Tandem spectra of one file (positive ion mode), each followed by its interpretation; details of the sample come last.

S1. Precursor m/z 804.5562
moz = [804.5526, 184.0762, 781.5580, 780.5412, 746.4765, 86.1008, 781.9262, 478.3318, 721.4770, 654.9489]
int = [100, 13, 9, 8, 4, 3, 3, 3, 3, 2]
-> Ion formula probably C44H80NNaO8P+. Likely class: Glycerophospholipids. This scan alone may not settle the call. It comes off at 376 s.
Peaks: 804.5526: C44H80NNaO8P+ (precursor); 781.5580: C44H80NO8P+•; 184.0762: C12H10NO+

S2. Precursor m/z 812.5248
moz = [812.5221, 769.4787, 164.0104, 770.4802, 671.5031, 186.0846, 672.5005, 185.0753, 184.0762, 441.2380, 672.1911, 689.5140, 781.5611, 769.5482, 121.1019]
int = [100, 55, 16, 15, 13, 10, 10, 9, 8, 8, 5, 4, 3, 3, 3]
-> Ion formula probably C45H76NNaO8P+. Likely class: Glycerophospholipids. It comes off at 376 s.
Peaks: 812.5221: C45H76NNaO8P+ (precursor); 769.4787: C43H71NaO8P+ loss of C2H5N; 671.5031: C41H70NO4P+•; 184.0762: C12H10NO+

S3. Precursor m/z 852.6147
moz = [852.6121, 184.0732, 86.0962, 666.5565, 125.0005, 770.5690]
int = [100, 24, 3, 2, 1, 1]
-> Probably PC 40:5;O, C48H86NO9P, as [M+H]+. It comes off at 378 s.
Peaks: 852.6121: C48H87NO9P+ (precursor); 770.5690: C43H81NO8P+ loss of C5H6O; 666.5565: C40H77NO4P+; 184.0732: C5H15NO4P+; 86.0962: C5H12N+

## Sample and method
Mass spectrometer: 6560 Q-TOF LC/MS
Study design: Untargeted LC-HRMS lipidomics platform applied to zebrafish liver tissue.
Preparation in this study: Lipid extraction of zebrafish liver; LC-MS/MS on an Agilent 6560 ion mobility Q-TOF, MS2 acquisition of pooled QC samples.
Run type: pooled QC
Project: Lipidomics of zebrafish liver tissues
